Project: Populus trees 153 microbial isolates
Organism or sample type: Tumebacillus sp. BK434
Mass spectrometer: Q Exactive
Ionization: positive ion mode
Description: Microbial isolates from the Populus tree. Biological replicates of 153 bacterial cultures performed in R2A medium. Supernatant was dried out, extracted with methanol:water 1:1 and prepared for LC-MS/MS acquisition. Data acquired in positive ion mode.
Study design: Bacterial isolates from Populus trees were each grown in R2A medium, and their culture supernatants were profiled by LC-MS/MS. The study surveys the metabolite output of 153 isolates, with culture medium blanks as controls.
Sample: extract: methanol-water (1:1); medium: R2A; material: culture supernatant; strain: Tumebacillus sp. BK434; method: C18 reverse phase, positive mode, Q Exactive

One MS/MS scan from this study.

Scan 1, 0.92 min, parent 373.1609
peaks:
  130.0501: 40  # C5H8NO3+
  147.0766: 100  # C5H11N2O3+
  150.0552: 14  # C8H8NO2+
  152.0709: 16  # C8H10NO2+
  164.0822: 12
  194.0450: 9  # C9H8NO4+
  199.1806: 56
  201.1234: 7  # C9H17N2O3+
  204.0505: 14  # C7H10NO6+
  211.1078: 12  # C10H15N2O3+
  227.1754: 8  # C12H23N2O2+
  247.1445: 11  # C14H19N2O2+
  253.1164: 14
  260.1606: 13
  309.1449: 9  # C15H21N2O5+
  310.0922: 14  # C14H16NO7+
  311.1604: 10  # C15H23N2O5+
  325.1401: 17  # C15H21N2O6+
Call: Best ion formula, uncertain: C16H25N2O8+. This ion alone may not settle the call.
